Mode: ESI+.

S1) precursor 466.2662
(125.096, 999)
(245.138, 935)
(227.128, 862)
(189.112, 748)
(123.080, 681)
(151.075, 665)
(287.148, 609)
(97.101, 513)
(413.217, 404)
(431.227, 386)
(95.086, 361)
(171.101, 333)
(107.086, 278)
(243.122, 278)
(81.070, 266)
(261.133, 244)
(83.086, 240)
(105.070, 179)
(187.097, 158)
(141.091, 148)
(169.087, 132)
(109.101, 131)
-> Best ion formula, uncertain: C21H40NO10+. It comes off at 3.7 min.
Peak assignments: 431.227 C21H35O9+ (loss of H2O + NH3); 413.217 C21H33O8+ (loss of 2 H2O + NH3); 287.148 C14H23O6+; 261.133 C12H21O6+; 245.138 C12H21O5+; 243.122 C12H19O5+; 227.128 C12H19O4+; 189.112 C9H17O4+; 187.097 C9H15O4+; 171.101 C9H15O3+; 169.087 C9H13O3+; 151.075 C9H11O2+; 141.091 C8H13O2+; 109.101 C8H13+; 107.086 C8H11+; 105.070 C8H9+; 97.101 C7H13+; 95.086 C7H11+; 83.086 C6H11+; 81.070 C6H9+

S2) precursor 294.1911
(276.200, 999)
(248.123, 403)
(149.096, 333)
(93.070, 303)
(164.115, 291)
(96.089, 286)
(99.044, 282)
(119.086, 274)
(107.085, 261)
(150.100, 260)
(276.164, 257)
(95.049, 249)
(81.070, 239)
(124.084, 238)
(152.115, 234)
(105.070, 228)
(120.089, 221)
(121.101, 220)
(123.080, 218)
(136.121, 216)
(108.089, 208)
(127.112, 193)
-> Best ion formula, uncertain: C13H28NO6+. A better scan would help confirm this. It comes off at 3.6 min.

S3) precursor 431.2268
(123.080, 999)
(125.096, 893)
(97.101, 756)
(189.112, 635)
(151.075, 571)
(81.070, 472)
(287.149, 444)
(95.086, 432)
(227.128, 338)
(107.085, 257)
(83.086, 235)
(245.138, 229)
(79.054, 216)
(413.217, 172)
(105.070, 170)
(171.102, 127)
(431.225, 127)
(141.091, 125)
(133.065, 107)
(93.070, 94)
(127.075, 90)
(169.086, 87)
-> Best ion formula, uncertain: C21H35O9+. It comes off at 3.8 min.
Peak assignments: 431.225 C21H35O9+ precursor; 413.217 C21H33O8+ (loss of H2O); 287.149 C14H23O6+; 245.138 C12H21O5+; 227.128 C12H19O4+; 189.112 C9H17O4+; 171.102 C9H15O3+; 169.086 C9H13O3+; 151.075 C9H11O2+; 141.091 C8H13O2+; 133.065 C9H9O+; 127.075 C7H11O2+; 107.085 C8H11+; 105.070 C8H9+; 97.101 C7H13+; 95.086 C7H11+; 93.070 C7H9+; 83.086 C6H11+; 81.070 C6H9+; 79.054 C6H7+

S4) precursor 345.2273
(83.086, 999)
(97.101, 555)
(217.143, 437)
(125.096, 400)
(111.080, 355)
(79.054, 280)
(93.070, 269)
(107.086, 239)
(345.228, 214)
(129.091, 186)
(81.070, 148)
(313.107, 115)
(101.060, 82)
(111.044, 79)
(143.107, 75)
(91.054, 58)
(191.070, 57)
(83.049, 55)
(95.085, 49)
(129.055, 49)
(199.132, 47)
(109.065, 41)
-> Best ion formula, uncertain: C18H33O6+. It comes off at 3.7 min.
Peak assignments: 345.228 C18H33O6+ precursor; 217.143 C11H21O4+; 199.132 C11H19O3+; 143.107 C8H15O2+; 129.091 C7H13O2+; 129.055 C6H9O3+; 111.080 C7H11O+; 111.044 C6H7O2+; 109.065 C7H9O+; 107.086 C8H11+; 101.060 C5H9O2+; 97.101 C7H13+; 95.085 C7H11+; 93.070 C7H9+; 91.054 C7H7+; 83.086 C6H11+; 83.049 C5H7O+; 81.070 C6H9+; 79.054 C6H7+

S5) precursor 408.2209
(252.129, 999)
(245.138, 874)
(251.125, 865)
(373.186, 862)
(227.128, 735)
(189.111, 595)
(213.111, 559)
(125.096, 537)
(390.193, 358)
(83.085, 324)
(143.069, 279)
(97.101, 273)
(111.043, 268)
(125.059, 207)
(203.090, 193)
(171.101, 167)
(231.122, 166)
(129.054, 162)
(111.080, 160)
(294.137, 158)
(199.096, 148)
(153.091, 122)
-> Best ion formula, uncertain: C18H34NO9+. A better scan would help confirm this. It comes off at 3.7 min.
Peak assignments: 373.186 C18H29O8+ (loss of H2O + NH3); 245.138 C12H21O5+; 227.128 C12H19O4+; 213.111 C11H17O4+; 199.096 C10H15O4+; 189.111 C9H17O4+; 171.101 C9H15O3+; 153.091 C9H13O2+; 143.069 C7H11O3+; 129.054 C6H9O3+; 125.059 C7H9O2+; 111.080 C7H11O+; 111.043 C6H7O2+; 97.101 C7H13+; 83.085 C6H11+

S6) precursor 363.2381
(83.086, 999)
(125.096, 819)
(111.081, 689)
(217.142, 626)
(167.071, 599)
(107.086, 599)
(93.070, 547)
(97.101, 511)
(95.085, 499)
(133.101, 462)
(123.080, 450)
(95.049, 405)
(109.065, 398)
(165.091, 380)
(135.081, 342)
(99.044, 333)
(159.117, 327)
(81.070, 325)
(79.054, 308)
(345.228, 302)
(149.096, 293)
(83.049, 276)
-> Ion C18H35O7+, likely [M+H]+ of C18H34O7; structure open. A better scan would help confirm this. It comes off at 3.7 min.
Peak assignments: 345.228 C18H33O6+ (loss of H2O); 217.142 C11H21O4+; 167.071 C9H11O3+; 165.091 C10H13O2+; 159.117 C12H15+; 149.096 C10H13O+; 133.101 C10H13+; 111.081 C7H11O+; 109.065 C7H9O+; 107.086 C8H11+; 99.044 C5H7O2+; 97.101 C7H13+; 95.085 C7H11+; 95.049 C6H7O+; 93.070 C7H9+; 83.086 C6H11+; 83.049 C5H7O+; 81.070 C6H9+; 79.054 C6H7+
Structure candidates for C18H34O7 [M+H]+, most likely first: CCC(CO)(COC(=O)CCCCCO)COC(=O)CCCCCO (0.33); something else (0.67)

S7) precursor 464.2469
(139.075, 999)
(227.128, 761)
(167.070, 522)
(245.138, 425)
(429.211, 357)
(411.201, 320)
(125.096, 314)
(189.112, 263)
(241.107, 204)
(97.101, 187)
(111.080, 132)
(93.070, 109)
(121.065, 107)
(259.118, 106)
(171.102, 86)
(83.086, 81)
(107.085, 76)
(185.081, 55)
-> Best ion formula, uncertain: C21H38NO10+. It comes off at 3.8 min.
Peak assignments: 429.211 C21H33O9+ (loss of H2O + NH3); 411.201 C21H31O8+ (loss of 2 H2O + NH3); 259.118 C12H19O6+; 245.138 C12H21O5+; 241.107 C12H17O5+; 227.128 C12H19O4+; 189.112 C9H17O4+; 185.081 C9H13O4+; 171.102 C9H15O3+; 167.070 C9H11O3+; 139.075 C8H11O2+; 121.065 C8H9O+; 111.080 C7H11O+; 107.085 C8H11+; 97.101 C7H13+; 93.070 C7H9+; 83.086 C6H11+

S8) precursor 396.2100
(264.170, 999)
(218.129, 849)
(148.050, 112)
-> Formula candidates: C23H27FN3O2+, score 0.29; C17H31N3NaO6+, score 0.16. It comes off at 3.7 min.

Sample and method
Organism listed for the study: Homo sapiens
Instrument: Q Exactive
Extract: ethanol
Setting: house
Material: surface swab
Data set: Homechem LCMS data
